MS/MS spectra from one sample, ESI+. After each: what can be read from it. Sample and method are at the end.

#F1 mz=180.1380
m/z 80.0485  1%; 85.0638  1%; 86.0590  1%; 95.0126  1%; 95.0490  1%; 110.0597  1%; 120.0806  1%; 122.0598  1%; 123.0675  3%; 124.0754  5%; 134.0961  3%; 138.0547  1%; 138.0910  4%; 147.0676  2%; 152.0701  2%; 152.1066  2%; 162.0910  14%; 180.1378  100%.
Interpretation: Ion formula C11H18NO+; adduct and structure open. RT = 2.5 min

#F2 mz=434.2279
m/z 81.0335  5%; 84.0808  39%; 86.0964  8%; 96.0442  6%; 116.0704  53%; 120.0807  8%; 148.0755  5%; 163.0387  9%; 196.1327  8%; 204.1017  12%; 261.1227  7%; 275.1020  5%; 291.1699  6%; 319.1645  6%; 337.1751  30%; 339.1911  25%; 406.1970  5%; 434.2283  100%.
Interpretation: Ion formula probably C22H32N3O6+. Confidence 0.68. RT = 2.5 min.
Peak assignments: 434.2283 precursor | 406.1970 C20H28N3O6+ (C2H4 lost) | 339.1911 C17H27N2O5+ (C5H5NO lost) | 337.1751 C17H25N2O5+ (C5H7NO lost) | 319.1645 C17H23N2O4+ | 291.1699 C16H23N2O3+ | 275.1020 C14H15N2O4+ | 261.1227 C14H17N2O3+ | 204.1017 C12H14NO2+ | 196.1327 C11H18NO2+ | 163.0387 C9H7O3+ | 148.0755 C9H10NO+ | 120.0807 C8H10N+ | 116.0704 C5H10NO2+ | 96.0442 C5H6NO+ | 86.0964 C5H12N+ | 84.0808 C5H10N+ | 81.0335 C5H5O+

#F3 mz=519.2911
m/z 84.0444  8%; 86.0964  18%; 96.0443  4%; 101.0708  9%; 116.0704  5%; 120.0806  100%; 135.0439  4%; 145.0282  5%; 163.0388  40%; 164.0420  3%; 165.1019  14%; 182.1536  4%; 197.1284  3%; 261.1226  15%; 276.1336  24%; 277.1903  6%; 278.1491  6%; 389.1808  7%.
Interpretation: Ranked ion formulas (unconfirmed): C25H39N6O6+, score 0.58. Top candidate: [M+H]+ of C25H38N6O6. Assuming C25H39N6O6+: assigned ions: 389.1808 C19H25N4O5+, 278.1491 C14H20N3O3+, 277.1903 C16H25N2O2+, 276.1336 C14H18N3O3+, 261.1226 C14H17N2O3+, 165.1019 C9H13N2O+, 163.0388 C9H7O3+, 145.0282 C9H5O2+, 120.0806 C8H10N+, 116.0704 C5H10NO2+, 101.0708 C4H9N2O+, 96.0443 C5H6NO+, 86.0964 C5H12N+, 84.0444 C4H6NO+. RT = 2.6 min

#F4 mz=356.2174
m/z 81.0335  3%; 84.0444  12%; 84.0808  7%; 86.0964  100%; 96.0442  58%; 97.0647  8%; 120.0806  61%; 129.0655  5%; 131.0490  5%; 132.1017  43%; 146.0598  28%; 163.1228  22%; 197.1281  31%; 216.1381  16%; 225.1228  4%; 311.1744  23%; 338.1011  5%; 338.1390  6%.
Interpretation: C17H30N3O5+; most likely C17H29N3O5 as [M+H]+. No structure assigned. Confidence 0.79. RT = 2.6 min.
Peak assignments: 225.1228 C11H17N2O3+ | 216.1381 C14H18NO+ | 197.1281 C10H17N2O2+ | 163.1228 C10H15N2+ | 146.0598 C9H8NO+ | 132.1017 C6H14NO2+ | 131.0490 C9H7O+ | 129.0655 C5H9N2O2+ | 120.0806 C8H10N+ | 97.0647 C6H9O+ | 96.0442 C5H6NO+ | 86.0964 C5H12N+ | 84.0808 C5H10N+ | 84.0444 C4H6NO+

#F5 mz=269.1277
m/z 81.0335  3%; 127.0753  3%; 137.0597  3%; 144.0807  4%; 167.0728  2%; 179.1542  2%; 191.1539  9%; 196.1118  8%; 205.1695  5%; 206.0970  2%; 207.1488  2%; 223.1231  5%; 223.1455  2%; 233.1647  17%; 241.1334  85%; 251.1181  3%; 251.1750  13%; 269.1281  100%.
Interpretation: C16H17N2O2+; most likely C16H16N2O2 as [M+H]+. No structure assigned. Confidence 0.88. RT = 2.6 min.
Peak assignments: 269.1281 precursor | 251.1181 C16H15N2O+ (H2O lost) | 241.1334 C15H17N2O+ (CO lost) | 223.1231 C15H15N2+ (CH2O2 lost) | 196.1118 C14H14N+ (C2H3NO2 lost) | 144.0807 C10H10N+
Ranked candidates for C16H16N2O2 [M+H]+: 1-butyl-9H-pyrido[3,4-b]indole-3-carboxylic acid, CCCCc1nc(C(=O)O)cc2c1[nH]c1ccccc12 (0.35) | CC(C)Cc1nc(C(=O)O)cc2c1[nH]c1ccccc12 (in silico) (0.12) | not listed (0.53)

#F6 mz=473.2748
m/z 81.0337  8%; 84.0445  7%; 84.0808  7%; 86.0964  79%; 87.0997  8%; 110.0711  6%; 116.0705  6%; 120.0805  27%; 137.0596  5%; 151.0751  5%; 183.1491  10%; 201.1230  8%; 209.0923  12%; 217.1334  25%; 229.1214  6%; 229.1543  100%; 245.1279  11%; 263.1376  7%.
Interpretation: C25H37N4O5+; most likely C25H36N4O5 as [M+H]+. No structure assigned. Likely class: Polypeptides. A better scan would help confirm this. Confidence 0.90. RT = 2.7 min.
Peak assignments: 263.1376 C14H19N2O3+ | 245.1279 C14H17N2O2+ | 229.1543 C11H21N2O3+ | 229.1214 C15H17O2+ | 217.1334 C13H17N2O+ | 209.0923 C10H13N2O3+ | 201.1230 C9H17N2O3+ | 183.1491 C10H19N2O+ | 151.0751 C9H11O2+ | 137.0596 C8H9O2+ | 120.0805 C8H10N+ | 116.0705 C5H10NO2+ | 110.0711 C5H8N3+ | 86.0964 C5H12N+ | 84.0808 C5H10N+ | 84.0445 C4H6NO+ | 81.0337 C5H5O+
Ranked candidates for C25H36N4O5 [M+H]+: CCC(C)C(NC(=O)C1CCCN1C(=O)C(Cc1ccccc1)NC(=O)C1CCCN1)C(=O)O (in silico) (0.15) | CC(C)CC(NC(=O)C1CCCN1C(=O)C(Cc1ccccc1)NC(=O)C1CCCN1)C(=O)O (in silico) (0.03) | not listed (0.82)

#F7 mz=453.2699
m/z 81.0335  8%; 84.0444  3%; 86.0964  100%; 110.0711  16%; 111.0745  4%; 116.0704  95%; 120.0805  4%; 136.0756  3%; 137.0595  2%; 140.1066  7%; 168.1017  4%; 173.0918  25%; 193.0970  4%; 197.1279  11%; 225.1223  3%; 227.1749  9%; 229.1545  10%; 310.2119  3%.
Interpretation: C22H37N4O6+; most likely C22H36N4O6 as [M+H]+. No structure assigned. Confidence 0.77. RT = 2.7 min.
Peak assignments: 229.1545 C11H21N2O3+ | 227.1749 C12H23N2O2+ | 197.1279 C10H17N2O2+ | 193.0970 C10H13N2O2+ | 173.0918 C7H13N2O3+ | 168.1017 C9H14NO2+ | 140.1066 C8H14NO+ | 116.0704 C5H10NO2+ | 110.0711 C5H8N3+ | 86.0964 C5H12N+ | 81.0335 C5H5O+

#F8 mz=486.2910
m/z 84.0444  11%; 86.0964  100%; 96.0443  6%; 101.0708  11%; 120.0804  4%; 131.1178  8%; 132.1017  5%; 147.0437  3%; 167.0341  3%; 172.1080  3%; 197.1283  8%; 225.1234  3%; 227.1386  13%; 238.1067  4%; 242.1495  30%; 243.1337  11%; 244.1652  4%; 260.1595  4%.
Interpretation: Ion formula probably C22H40N5O7+. Confidence 0.86. RT = 2.7 min.
Peak assignments: 243.1337 C11H19N2O4+ | 242.1495 C11H20N3O3+ | 238.1067 C12H16NO4+ | 227.1386 C11H19N2O3+ | 197.1283 C10H17N2O2+ | 132.1017 C6H14NO2+ | 131.1178 C6H15N2O+ | 120.0804 C8H10N+ | 101.0708 C4H9N2O+ | 96.0443 C5H6NO+ | 86.0964 C5H12N+ | 84.0444 C4H6NO+

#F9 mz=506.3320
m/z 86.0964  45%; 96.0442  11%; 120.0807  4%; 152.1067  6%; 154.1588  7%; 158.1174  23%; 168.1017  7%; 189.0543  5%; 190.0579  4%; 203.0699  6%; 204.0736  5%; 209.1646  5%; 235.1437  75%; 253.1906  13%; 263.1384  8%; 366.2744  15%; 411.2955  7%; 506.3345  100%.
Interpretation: Ion formula probably C26H44N5O5+. Confidence 0.65. RT = 2.7 min.
Peak assignments: 506.3345 precursor | 411.2955 C21H39N4O4+ (C5H5NO lost) | 366.2744 C20H36N3O3+ | 263.1384 C14H19N2O3+ | 253.1906 C14H25N2O2+ | 235.1437 C13H19N2O2+ | 209.1646 C12H21N2O+ | 203.0699 C12H11O3+ | 189.0543 C11H9O3+ | 168.1017 C9H14NO2+ | 158.1174 C8H16NO2+ | 154.1588 C10H20N+ | 152.1067 C9H14NO+ | 120.0807 C8H10N+ | 96.0442 C5H6NO+ | 86.0964 C5H12N+

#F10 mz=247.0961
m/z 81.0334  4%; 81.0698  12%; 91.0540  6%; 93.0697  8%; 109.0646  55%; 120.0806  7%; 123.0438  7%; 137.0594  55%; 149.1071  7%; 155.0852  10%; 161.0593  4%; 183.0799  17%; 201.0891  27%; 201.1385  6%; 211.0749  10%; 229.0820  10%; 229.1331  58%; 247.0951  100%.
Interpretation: Mass differences fit 2 H2O to 211.0749, CH2O2 + H2O to 183.0799. Fragments with one fitting formula: 155.0852 C12H11+, 123.0438 C7H7O2+, 109.0646 C7H9O+, 93.0697 C7H9+, 91.0540 C7H7+, 81.0698 C6H9+, 81.0334 C5H5O+. RT = 2.8 min

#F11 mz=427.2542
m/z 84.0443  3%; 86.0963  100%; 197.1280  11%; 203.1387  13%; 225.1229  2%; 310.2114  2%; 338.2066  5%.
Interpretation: C20H35N4O6+; most likely C20H34N4O6 as [M+H]+. No structure assigned. Likely class: Polypeptides. Confidence 0.88. RT = 2.8 min.
Peak assignments: 338.2066 C17H28N3O4+ (C3H7NO2 lost) | 203.1387 C9H19N2O3+ | 197.1280 C10H17N2O2+ | 86.0963 C5H12N+

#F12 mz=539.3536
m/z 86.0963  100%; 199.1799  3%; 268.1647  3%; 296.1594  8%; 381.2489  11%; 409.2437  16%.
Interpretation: Fragments with one fitting formula: 86.0963 C5H12N+. RT = 2.9 min

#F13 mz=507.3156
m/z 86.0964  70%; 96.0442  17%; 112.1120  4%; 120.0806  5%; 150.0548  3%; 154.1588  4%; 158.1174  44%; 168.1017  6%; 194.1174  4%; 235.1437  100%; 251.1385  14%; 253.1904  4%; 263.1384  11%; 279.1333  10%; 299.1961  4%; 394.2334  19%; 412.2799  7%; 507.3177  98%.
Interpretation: Ion formula probably C26H43N4O6+. Confidence 0.65. RT = 2.9 min.
Peak assignments: 507.3177 precursor | 412.2799 C21H38N3O5+ (C5H5NO lost) | 394.2334 C20H32N3O5+ | 279.1333 C14H19N2O4+ | 263.1384 C14H19N2O3+ | 253.1904 C14H25N2O2+ | 251.1385 C13H19N2O3+ | 235.1437 C13H19N2O2+ | 168.1017 C9H14NO2+ | 158.1174 C8H16NO2+ | 154.1588 C10H20N+ | 120.0806 C8H10N+ | 112.1120 C7H14N+ | 96.0442 C5H6NO+ | 86.0964 C5H12N+

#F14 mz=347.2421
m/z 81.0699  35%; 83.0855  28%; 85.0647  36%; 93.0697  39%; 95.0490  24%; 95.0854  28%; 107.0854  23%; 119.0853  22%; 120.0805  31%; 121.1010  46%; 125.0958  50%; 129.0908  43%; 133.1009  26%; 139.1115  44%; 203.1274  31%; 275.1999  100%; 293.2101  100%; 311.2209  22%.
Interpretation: Mass differences fit 2 H2O to 311.2209, 3 H2O to 293.2101. Fragments with one fitting formula: 139.1115 C9H15O+, 133.1009 C10H13+, 129.0908 C7H13O2+, 125.0958 C8H13O+, 121.1010 C9H13+, 120.0805 C8H10N+, 119.0853 C9H11+, 107.0854 C8H11+, 95.0854 C7H11+, 95.0490 C6H7O+, 93.0697 C7H9+, 85.0647 C5H9O+, 83.0855 C6H11+, 81.0699 C6H9+. RT = 2.9 min

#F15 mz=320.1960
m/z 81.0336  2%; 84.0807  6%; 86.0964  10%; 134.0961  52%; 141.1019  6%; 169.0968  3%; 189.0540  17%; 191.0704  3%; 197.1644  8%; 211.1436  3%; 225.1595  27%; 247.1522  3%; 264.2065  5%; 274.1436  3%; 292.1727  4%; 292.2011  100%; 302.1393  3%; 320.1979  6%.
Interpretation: Ion formula probably C17H26N3O3+. Confidence 0.73. RT = 3.0 min.
Peak assignments: 320.1979 precursor | 292.2011 C16H26N3O2+ (CO lost) | 264.2065 C15H26N3O+ (C2O2 lost) | 225.1595 C12H21N2O2+ (C5H5NO lost) | 197.1644 C11H21N2O+ | 189.0540 C11H9O3+ | 141.1019 C7H13N2O+ | 134.0961 C9H12N+ | 86.0964 C5H12N+ | 84.0807 C5H10N+

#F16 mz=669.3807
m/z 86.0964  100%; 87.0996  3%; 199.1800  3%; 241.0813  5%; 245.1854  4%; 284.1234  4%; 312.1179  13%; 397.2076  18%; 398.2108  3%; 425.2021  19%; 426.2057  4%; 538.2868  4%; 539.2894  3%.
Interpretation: C31H53N6O10+; most likely C31H52N6O10 as [M+H]+. No structure assigned. Confidence 0.75. RT = 3.0 min.
Peak assignments: 538.2868 C25H40N5O8+ | 425.2021 C19H29N4O7+ | 312.1179 C13H18N3O6+ | 284.1234 C12H18N3O5+ | 241.0813 C10H13N2O5+ | 86.0964 C5H12N+

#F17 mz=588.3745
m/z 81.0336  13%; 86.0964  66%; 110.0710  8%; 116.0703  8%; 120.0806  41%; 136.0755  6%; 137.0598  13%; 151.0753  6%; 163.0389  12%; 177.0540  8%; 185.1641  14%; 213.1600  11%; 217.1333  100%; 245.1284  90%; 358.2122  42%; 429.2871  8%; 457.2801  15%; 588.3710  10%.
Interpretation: [M+H]+ of C31H49N5O6; a weak lead is CCC(C)C(NC(=O)C1CCCN1C(=O)C(N)Cc1ccccc1)C(=O)NC(CC(C)C)C(=O)NC(C(=O)O)C(C)C or something close to it. Likely class: Polypeptides. Confidence 0.51. RT = 3.0 min.
Peak assignments: 588.3710 precursor | 457.2801 C25H37N4O4+ | 358.2122 C20H28N3O3+ | 245.1284 C14H17N2O2+ | 217.1333 C13H17N2O+ | 213.1600 C11H21N2O2+ | 185.1641 C10H21N2O+ | 177.0540 C10H9O3+ | 163.0389 C9H7O3+ | 151.0753 C9H11O2+ | 137.0598 C8H9O2+ | 136.0755 C8H10NO+ | 120.0806 C8H10N+ | 116.0703 C5H10NO2+ | 110.0710 C5H8N3+ | 86.0964 C5H12N+ | 81.0336 C5H5O+

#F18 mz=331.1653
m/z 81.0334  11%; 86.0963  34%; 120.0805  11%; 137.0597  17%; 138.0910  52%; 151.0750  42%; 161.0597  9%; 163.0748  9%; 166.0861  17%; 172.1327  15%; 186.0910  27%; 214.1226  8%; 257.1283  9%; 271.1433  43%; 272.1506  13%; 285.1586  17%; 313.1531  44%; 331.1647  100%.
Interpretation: Ion formula probably C18H23N2O4+. This spectrum alone may not be enough to confirm it. Confidence 0.57. RT = 3.1 min.
Peak assignments: 331.1647 precursor | 313.1531 C18H21N2O3+ (H2O lost) | 285.1586 C17H21N2O2+ (CH2O2 lost) | 272.1506 C16H20N2O2+• | 271.1433 C16H19N2O2+ (C2H4O2 lost) | 257.1283 C15H17N2O2+ (C3H6O2 lost) | 214.1226 C14H16NO+ | 186.0910 C12H12NO+ | 172.1327 C9H18NO2+ | 166.0861 C9H12NO2+ | 163.0748 C10H11O2+ | 161.0597 C10H9O2+ | 151.0750 C9H11O2+ | 138.0910 C8H12NO+ | 137.0597 C8H9O2+ | 120.0805 C8H10N+ | 86.0963 C5H12N+ | 81.0334 C5H5O+
Ranked candidates for C9H11NO2 [2M+H]+: Phenylalanine, NC(Cc1ccccc1)C(=O)O (0.30) | not listed (0.70)

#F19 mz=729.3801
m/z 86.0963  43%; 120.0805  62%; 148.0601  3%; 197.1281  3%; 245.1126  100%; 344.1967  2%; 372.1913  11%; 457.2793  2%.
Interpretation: Ion formula probably C36H53N6O10+. Likely class: Polypeptides. Confidence 0.75. RT = 3.1 min.
Peak assignments: 372.1913 C20H26N3O4+ | 245.1126 C10H17N2O5+ | 120.0805 C8H10N+ | 86.0963 C5H12N+

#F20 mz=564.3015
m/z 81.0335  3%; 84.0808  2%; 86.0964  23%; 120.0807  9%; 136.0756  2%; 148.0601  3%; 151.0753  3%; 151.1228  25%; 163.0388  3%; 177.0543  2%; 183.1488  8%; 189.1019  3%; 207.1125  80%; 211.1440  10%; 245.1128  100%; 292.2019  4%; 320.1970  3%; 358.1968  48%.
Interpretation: Fragments with one fitting formula: 151.1228 C9H15N2+, 120.0807 C8H10N+, 86.0964 C5H12N+. Ranked ion formulas (unconfirmed): C27H42N5O8+, score 0.27. RT = 3.1 min

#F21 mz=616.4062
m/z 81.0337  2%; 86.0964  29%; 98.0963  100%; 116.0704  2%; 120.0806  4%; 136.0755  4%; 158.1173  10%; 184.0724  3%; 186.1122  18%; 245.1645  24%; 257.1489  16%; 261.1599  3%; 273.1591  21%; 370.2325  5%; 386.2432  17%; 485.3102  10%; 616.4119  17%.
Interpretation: Fragments with one fitting formula: 158.1173 C8H16NO2+, 98.0963 C6H12N+, 86.0964 C5H12N+. RT = 3.1 min

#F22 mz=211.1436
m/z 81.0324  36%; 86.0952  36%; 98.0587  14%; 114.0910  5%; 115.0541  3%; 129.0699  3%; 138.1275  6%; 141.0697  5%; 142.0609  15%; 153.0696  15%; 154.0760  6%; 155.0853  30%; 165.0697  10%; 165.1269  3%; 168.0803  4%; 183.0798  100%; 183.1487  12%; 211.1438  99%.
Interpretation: C11H19N2O2+; most likely C11H18N2O2 as [M+H]+. No structure assigned. RT = 3.1 min

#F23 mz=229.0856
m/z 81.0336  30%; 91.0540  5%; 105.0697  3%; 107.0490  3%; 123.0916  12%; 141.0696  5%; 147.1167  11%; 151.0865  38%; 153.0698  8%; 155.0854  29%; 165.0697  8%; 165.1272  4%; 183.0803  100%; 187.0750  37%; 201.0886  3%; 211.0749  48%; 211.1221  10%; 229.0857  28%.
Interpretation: C14H13O3+; most likely C14H12O3 as [M+H]+. No structure assigned. Confidence 0.85. RT = 3.2 min.
Peak assignments: 229.0857 precursor | 211.0749 C14H11O2+ (H2O lost) | 187.0750 C12H11O2+ (C2H2O lost) | 183.0803 C13H11O+ (CH2O2 lost) | 165.0697 C13H9+ (CH2O2 + H2O lost) | 155.0854 C12H11+ (C2H2O3 lost) | 153.0698 C12H9+ (C2H4O3 lost) | 141.0696 C11H9+ (C3H4O3 lost) | 91.0540 C7H7+ | 81.0336 C5H5O+

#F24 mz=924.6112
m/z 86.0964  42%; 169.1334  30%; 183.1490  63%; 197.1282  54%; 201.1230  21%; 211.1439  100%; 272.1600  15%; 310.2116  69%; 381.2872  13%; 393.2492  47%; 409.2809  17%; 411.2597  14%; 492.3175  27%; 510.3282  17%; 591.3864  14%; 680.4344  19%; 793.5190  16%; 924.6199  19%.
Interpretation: Fragments with one fitting formula: 169.1334 C9H17N2O+, 86.0964 C5H12N+. RT = 3.2 min

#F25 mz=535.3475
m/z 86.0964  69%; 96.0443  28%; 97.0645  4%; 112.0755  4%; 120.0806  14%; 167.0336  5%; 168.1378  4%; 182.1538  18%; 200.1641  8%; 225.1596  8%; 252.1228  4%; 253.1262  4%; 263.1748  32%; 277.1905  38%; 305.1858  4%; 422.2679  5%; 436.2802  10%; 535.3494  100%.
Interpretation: C28H47N4O6+; most likely C28H46N4O6 as [M+H]+. No structure assigned. Confidence 0.77. RT = 3.2 min.
Peak assignments: 535.3494 precursor | 436.2802 C23H38N3O5+ (C5H9NO lost) | 422.2679 C27H36NO3+ | 305.1858 C17H25N2O3+ | 277.1905 C16H25N2O2+ | 263.1748 C15H23N2O2+ | 252.1228 C13H18NO4+ | 225.1596 C12H21N2O2+ | 200.1641 C11H22NO2+ | 182.1538 C11H20NO+ | 168.1378 C10H18NO+ | 167.0336 C8H7O4+ | 120.0806 C8H10N+ | 112.0755 C6H10NO+ | 97.0645 C6H9O+ | 96.0443 C5H6NO+ | 86.0964 C5H12N+

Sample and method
MS platform: Q Exactive
Study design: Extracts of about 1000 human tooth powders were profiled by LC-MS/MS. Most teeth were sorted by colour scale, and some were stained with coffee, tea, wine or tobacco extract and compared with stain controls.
Run details: material: coffee stain extract; method: C18 reverse phase, ESI positive, Q Exactive; extract: methanol-water (1:1); run type: standard
Project: phase2 1000 teeth
